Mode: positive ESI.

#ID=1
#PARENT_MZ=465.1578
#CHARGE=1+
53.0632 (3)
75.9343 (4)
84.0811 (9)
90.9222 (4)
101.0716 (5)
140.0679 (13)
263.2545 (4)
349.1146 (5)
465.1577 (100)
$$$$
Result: Low-mass fragments fit 101.0716 C4H9N2O+, 84.0811 C5H10N+. No formula scored well. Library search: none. Retention time: 29 s.

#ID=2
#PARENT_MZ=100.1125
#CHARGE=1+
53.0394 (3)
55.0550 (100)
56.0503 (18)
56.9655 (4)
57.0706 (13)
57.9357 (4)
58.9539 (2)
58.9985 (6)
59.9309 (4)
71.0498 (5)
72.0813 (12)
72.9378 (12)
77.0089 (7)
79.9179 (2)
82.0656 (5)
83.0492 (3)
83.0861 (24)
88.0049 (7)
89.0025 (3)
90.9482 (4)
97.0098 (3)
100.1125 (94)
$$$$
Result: Losses from the precursor: NH3 to 83.0861, C2H4 to 72.0813, C2H7N to 55.0550. Low-mass fragments fit 83.0861 C6H11+, 72.0813 C4H10N+. No formula scored well. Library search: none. Retention time: 42 s.

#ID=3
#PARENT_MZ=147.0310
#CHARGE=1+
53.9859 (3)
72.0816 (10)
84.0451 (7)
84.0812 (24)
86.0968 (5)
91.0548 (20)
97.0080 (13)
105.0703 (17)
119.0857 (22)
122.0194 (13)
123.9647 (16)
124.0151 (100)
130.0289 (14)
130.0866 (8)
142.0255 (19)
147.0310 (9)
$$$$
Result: No formula scored well. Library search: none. Retention time: 186 s.

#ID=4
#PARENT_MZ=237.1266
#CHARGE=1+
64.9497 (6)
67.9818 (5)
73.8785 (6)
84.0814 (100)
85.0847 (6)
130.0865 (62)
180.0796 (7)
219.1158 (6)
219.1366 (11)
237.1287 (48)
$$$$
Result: Ion C9H21N2O3S+, likely [M+H]+ of C9H20N2O3S; structure open. Likely class: Carboxylic acids and derivatives. (p = 0.72). Retention time: 191 s.
Peak formulas, by exact mass: 84.0814 = C5H10N+ (loss of C4H11NO3S); 130.0865 = C6H12NO2+ (loss of C3H9NOS); 219.1158 = C9H19N2O2S+ (loss of H2O); 237.1287 = precursor
Structure candidates for C9H20N2O3S [M+H]+, most likely first: 0.14 NC(CCCCNCC(O)CS)C(=O)O (in silico); 0.03 NCCCCC(NCC(O)CS)C(=O)O (in silico); 0.83 something else

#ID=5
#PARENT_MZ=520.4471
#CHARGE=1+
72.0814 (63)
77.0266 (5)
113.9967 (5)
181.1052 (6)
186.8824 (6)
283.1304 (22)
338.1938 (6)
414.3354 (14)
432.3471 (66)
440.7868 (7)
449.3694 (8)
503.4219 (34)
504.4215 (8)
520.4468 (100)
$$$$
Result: Losses from the precursor: NH3 to 503.4219. Formula candidates: C31H58N3O3+ 0.93. The first would be C31H57N3O3 as [M+H]+. Assuming C31H58N3O3+: assigned ions: 503.4219 C31H55N2O3+, 432.3471 C27H46NO3+, 72.0814 C4H10N+. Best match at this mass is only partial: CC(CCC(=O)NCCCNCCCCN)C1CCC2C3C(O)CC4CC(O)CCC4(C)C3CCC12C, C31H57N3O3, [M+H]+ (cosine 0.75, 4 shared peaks). Retention time: 221 s.

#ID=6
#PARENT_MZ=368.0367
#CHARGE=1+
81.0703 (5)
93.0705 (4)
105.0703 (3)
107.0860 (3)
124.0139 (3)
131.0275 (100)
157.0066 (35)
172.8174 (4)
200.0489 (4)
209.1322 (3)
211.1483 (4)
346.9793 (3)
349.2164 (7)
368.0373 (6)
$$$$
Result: [M+H]+ of C14H13N3O5S2; best candidate, uncertain: 5'-hydroxymethyl-5'-desmethylmeloxicam, CN1C(C(=O)Nc2ncc(CO)s2)=C(O)c2ccccc2S1(=O)=O. Likely class: Benzothiazines. (p = 0.69). Retention time: 237 s.
Peak formulas, by exact mass: 81.0703 = C6H9+; 93.0705 = C7H9+; 131.0275 = C4H7N2OS+; 157.0066 = C5H5N2O2S+; 368.0373 = precursor
Structure candidates for C14H13N3O5S2 [M+H]+, most likely first: 0.69 5'-hydroxymethyl-5'-desmethylmeloxicam, CN1C(C(=O)Nc2ncc(CO)s2)=C(O)c2ccccc2S1(=O)=O; 0.04 Cc1cnc(N(O)C(=O)C2=C(O)c3ccccc3S(=O)(=O)N2C)s1; 0.27 something else

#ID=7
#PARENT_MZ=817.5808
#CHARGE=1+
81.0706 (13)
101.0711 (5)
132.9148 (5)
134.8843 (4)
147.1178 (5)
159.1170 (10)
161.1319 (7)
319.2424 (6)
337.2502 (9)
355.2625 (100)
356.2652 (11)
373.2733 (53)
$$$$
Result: Ion formula C48H81O10+; adduct and structure open. Retention time: 264 s.

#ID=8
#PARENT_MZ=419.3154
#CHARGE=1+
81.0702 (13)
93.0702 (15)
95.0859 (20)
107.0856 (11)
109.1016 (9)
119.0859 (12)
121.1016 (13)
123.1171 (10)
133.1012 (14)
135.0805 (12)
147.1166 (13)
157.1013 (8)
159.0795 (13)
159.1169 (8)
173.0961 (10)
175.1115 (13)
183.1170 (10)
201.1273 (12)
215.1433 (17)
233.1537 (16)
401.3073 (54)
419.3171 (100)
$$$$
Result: Ion formula C26H43O4+; adduct and structure open. (p = 0.99). Retention time: 281 s.
Peak formulas, by exact mass: 81.0702 = C6H9+; 93.0702 = C7H9+; 95.0859 = C7H11+; 107.0856 = C8H11+; 109.1016 = C8H13+; 119.0859 = C9H11+; 121.1016 = C9H13+; 123.1171 = C9H15+; 133.1012 = C10H13+; 135.0805 = C9H11O+; 147.1166 = C11H15+; 157.1013 = C12H13+; 159.1169 = C12H15+; 173.0961 = C12H13O+; 175.1115 = C12H15O+; 183.1170 = C14H15+; 201.1273 = C14H17O+; 215.1433 = C15H19O+; 233.1537 = C15H21O2+ (loss of C11H22O2); 419.3171 = precursor
Structure candidates for C26H42O4 [M+H]+, most likely first: 0.07 CC=C1C(O)C2C(CCC3(C)C(C(C)CCC(=O)O)CCC23)C2(C)CCC(O)CC12; 0.07 Maxacalcitol, C=C1C(=CC=C2CCCC3(C)C2CCC3C(C)OCCC(C)(C)O)CC(O)CC1O; 0.86 something else

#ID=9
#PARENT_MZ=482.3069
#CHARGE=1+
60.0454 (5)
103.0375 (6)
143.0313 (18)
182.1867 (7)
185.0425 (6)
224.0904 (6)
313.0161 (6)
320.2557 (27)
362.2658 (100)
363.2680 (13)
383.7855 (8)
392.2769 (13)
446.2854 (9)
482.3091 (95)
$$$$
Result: Ion formula probably C24H45NNaO7+. Another ion of the same compound would help confirm this. (p = 0.88). Retention time: 320 s.
Peak formulas, by exact mass: 60.0454 = C2H6NO+; 143.0313 = C4H8NaO4+; 185.0425 = C6H10NaO5+; 224.0904 = C9H15NNaO4+; 320.2557 = C18H35NNaO2+ (loss of C6H10O5); 392.2769 = C21H39NNaO4+ (loss of C3H6O3); 482.3091 = precursor

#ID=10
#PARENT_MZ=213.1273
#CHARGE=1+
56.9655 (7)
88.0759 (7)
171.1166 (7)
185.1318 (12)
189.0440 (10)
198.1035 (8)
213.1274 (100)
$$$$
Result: Ion formula C15H17O+; adduct and structure open. A better scan would help confirm this. (p = 0.97). Retention time: 332 s.
Peak formulas, by exact mass: 171.1166 = C13H15+ (loss of C2H2O); 185.1318 = C14H17+ (loss of CO); 198.1035 = C14H14O+•; 213.1274 = precursor
Structure candidates for C15H18O2 [M+H-H2O]+, most likely first: 0.06 CC1=CCCC2(C)CC3OC(=O)C(C)=C3C=C12; 0.06 Cc1c2c(cc3occ(CO)c13)CCCC2C (in silico); 0.88 something else

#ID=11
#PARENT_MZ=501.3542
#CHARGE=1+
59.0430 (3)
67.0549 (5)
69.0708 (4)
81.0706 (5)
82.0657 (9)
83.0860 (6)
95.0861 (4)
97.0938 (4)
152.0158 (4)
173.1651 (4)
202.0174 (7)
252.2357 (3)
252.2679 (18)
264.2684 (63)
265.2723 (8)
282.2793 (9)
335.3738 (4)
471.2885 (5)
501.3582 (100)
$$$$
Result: Low-mass fragments fit 173.1651 C9H21N2O+, 95.0861 C7H11+, 83.0860 C6H11+, 82.0657 C5H8N+. No formula scored well. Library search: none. Retention time: 341 s.

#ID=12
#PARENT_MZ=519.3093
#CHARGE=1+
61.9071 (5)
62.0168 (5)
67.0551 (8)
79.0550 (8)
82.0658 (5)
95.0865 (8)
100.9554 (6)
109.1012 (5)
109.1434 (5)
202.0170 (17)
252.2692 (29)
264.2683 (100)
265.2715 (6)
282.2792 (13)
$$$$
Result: Ion formula probably C25H47N2O7S+. (p = 0.57). Retention time: 342 s.
Peak formulas, by exact mass: 67.0551 = C5H7+; 79.0550 = C6H7+; 82.0658 = C5H8N+; 95.0865 = C7H11+; 109.1012 = C8H13+; 202.0170 = C7H8NO4S+; 252.2692 = C17H34N+; 264.2683 = C18H34N+; 282.2792 = C18H36NO+

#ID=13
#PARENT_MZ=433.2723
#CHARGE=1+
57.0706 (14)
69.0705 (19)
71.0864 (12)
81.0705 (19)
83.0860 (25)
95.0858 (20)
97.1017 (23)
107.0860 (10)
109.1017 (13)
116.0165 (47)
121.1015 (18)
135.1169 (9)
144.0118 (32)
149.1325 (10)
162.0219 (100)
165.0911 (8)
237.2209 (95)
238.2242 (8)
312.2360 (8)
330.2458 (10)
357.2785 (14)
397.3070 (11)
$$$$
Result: Ion formula probably C21H41N2O5S+. (p = 0.69). Retention time: 342 s.
Peak formulas, by exact mass: 57.0706 = C4H9+; 69.0705 = C5H9+; 71.0864 = C5H11+; 81.0705 = C6H9+; 83.0860 = C6H11+; 95.0858 = C7H11+; 97.1017 = C7H13+; 107.0860 = C8H11+; 109.1017 = C8H13+; 116.0165 = C4H6NOS+; 121.1015 = C9H13+; 135.1169 = C10H15+; 144.0118 = C5H6NO2S+; 149.1325 = C11H17+; 162.0219 = C5H8NO3S+; 165.0911 = C10H13O2+; 237.2209 = C16H29O+ (loss of C5H12N2O4S); 312.2360 = C18H34NOS+ (loss of C3H7NO4); 330.2458 = C18H36NO2S+ (loss of C3H5NO3)
Structure candidates for C21H40N2O5S [M+H]+, most likely first: 0.18 CCCCCCCCCCCCCC(O)CC(=O)NC(CS)C(=O)NCC(=O)O (in silico); 0.82 something else

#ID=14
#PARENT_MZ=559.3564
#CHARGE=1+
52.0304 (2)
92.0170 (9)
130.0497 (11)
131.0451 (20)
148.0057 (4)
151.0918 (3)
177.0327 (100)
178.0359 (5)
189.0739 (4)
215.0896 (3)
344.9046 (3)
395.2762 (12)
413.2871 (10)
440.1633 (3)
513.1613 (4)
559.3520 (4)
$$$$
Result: Low-mass fragments fit 130.0497 C5H8NO3+. Formula candidates: C32H51N2O4S+ 0.08. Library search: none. Retention time: 342 s.

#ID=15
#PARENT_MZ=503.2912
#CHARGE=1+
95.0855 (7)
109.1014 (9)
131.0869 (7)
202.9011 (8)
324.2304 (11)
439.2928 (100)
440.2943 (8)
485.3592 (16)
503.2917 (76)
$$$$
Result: Low-mass fragments fit 109.1014 C8H13+, 95.0855 C7H11+. No formula scored well. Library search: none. Retention time: 356 s.

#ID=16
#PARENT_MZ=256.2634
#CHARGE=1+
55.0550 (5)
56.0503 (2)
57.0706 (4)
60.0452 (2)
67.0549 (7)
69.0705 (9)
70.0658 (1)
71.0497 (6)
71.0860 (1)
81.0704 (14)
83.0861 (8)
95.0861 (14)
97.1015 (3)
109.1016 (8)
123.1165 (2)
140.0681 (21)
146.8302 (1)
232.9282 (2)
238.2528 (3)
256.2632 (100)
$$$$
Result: Ion formula probably C16H34NO+. (p = 0.51). Retention time: 362 s.
Peak formulas, by exact mass: 55.0550 = C4H7+; 56.0503 = C3H6N+; 57.0706 = C4H9+ (loss of C12H25NO); 60.0452 = C2H6NO+ (loss of C14H28); 67.0549 = C5H7+ (loss of C11H27NO); 69.0705 = C5H9+ (loss of C11H25NO); 70.0658 = C4H8N+ (loss of C12H26O); 71.0497 = C4H7O+ (loss of C12H27N); 71.0860 = C5H11+ (loss of C11H23NO); 81.0704 = C6H9+ (loss of C10H25NO); 83.0861 = C6H11+ (loss of C10H23NO); 95.0861 = C7H11+ (loss of C9H23NO); 97.1015 = C7H13+ (loss of C9H21NO); 109.1016 = C8H13+ (loss of C8H21NO); 123.1165 = C9H15+ (loss of C7H19NO); 238.2528 = C16H32N+ (loss of H2O); 256.2632 = precursor

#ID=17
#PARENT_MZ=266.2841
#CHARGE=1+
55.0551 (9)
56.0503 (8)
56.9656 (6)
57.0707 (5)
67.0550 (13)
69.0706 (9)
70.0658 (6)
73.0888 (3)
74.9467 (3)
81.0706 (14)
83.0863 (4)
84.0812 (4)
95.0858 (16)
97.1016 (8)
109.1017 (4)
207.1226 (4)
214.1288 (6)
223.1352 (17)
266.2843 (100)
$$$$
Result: Ion formula C18H36N+; adduct and structure open. (p = 1.00). Retention time: 363 s.
Peak formulas, by exact mass: 55.0551 = C4H7+; 56.0503 = C3H6N+; 57.0707 = C4H9+; 67.0550 = C5H7+ (loss of C13H29N); 69.0706 = C5H9+ (loss of C13H27N); 70.0658 = C4H8N+ (loss of C14H28); 81.0706 = C6H9+ (loss of C12H27N); 83.0863 = C6H11+ (loss of C12H25N); 84.0812 = C5H10N+ (loss of C13H26); 95.0858 = C7H11+ (loss of C11H25N); 97.1016 = C7H13+ (loss of C11H23N); 109.1017 = C8H13+ (loss of C10H23N); 266.2843 = precursor

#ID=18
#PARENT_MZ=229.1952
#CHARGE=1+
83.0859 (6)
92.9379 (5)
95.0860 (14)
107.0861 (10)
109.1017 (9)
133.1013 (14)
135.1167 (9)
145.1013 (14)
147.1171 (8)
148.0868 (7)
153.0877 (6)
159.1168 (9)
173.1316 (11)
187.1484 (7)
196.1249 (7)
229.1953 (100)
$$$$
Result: Ion formula probably C17H25+. (p = 0.89). Retention time: 364 s.
Peak formulas, by exact mass: 83.0859 = C6H11+ (loss of C11H14); 95.0860 = C7H11+ (loss of C10H14); 107.0861 = C8H11+ (loss of C9H14); 109.1017 = C8H13+ (loss of C9H12); 133.1013 = C10H13+ (loss of C7H12); 135.1167 = C10H15+ (loss of C7H10); 145.1013 = C11H13+ (loss of C6H12); 147.1171 = C11H15+ (loss of C6H10); 159.1168 = C12H15+ (loss of C5H10); 187.1484 = C14H19+ (loss of C3H6); 229.1953 = precursor

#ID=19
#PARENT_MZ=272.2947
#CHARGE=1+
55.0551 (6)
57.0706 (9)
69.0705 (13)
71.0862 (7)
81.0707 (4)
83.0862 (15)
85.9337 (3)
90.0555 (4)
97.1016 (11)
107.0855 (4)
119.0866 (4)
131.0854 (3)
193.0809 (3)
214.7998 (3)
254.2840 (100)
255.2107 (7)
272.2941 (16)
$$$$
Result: A weak lead: SPB 17:0;O, C17H37NO, [M+H]+. (p = 0.78). Retention time: 370 s.
Peak formulas, by exact mass: 55.0551 = C4H7+; 57.0706 = C4H9+; 69.0705 = C5H9+; 71.0862 = C5H11+; 83.0862 = C6H11+ (loss of C11H27NO); 97.1016 = C7H13+ (loss of C10H25NO); 254.2840 = C17H36N+ (loss of H2O); 272.2941 = precursor

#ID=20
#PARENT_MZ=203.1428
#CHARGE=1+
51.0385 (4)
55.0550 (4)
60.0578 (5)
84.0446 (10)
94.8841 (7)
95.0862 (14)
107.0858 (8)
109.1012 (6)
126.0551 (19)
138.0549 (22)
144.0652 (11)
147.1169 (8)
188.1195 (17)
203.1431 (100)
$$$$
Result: Ion formula C14H19O+; adduct and structure open. A better scan would help confirm this. Retention time: 377 s.

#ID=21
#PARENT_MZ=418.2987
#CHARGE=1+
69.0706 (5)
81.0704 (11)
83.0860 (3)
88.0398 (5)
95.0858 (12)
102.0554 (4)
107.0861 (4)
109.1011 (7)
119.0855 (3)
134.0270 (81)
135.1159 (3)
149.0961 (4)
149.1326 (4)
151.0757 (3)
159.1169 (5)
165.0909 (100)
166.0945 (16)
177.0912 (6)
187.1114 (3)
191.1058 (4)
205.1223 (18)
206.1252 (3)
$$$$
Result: Low-mass fragments fit 109.1011 C8H13+, 95.0858 C7H11+, 81.0704 C6H9+. Formula candidates: C22H44NO4S+ 0.42. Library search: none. Retention time: 396 s.

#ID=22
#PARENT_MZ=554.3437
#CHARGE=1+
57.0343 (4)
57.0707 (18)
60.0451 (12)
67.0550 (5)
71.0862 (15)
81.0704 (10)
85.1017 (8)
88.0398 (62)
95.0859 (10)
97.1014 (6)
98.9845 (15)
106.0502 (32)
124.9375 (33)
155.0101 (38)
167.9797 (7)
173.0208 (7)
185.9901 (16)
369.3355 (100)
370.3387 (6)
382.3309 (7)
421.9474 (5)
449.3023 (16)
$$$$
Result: Ion formula C26H53NO9P+; adduct and structure open. Likely class: Glycerophospholipids. (p = 1.00). Retention time: 447 s.
Peak formulas, by exact mass: 57.0343 = C3H5O+; 57.0707 = C4H9+; 60.0451 = C2H6NO+; 67.0550 = C5H7+; 71.0862 = C5H11+; 81.0704 = C6H9+; 85.1017 = C6H13+; 88.0398 = C3H6NO2+; 95.0859 = C7H11+; 97.1014 = C7H13+; 98.9845 = H4O4P+; 106.0502 = C3H8NO3+; 155.0101 = C3H8O5P+; 173.0208 = C3H10O6P+; 449.3023 = C23H46O6P+ (loss of C3H7NO3)

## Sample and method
Species: Rattus norvegicus
MS platform: Q Exactive
Method: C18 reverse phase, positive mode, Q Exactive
Sleep: ad libitum
Latitude and longitude as deposited: 42.06 N, 87.67 W
Material: feces
Time: time point 3
Extract: methanol-water methanol-water (1:1)
Treatment: prebiotic diet (GOS and polydextrose)
Strain: Sprague Dawley
Title: ONR Primary - Stool and Plasma
Repository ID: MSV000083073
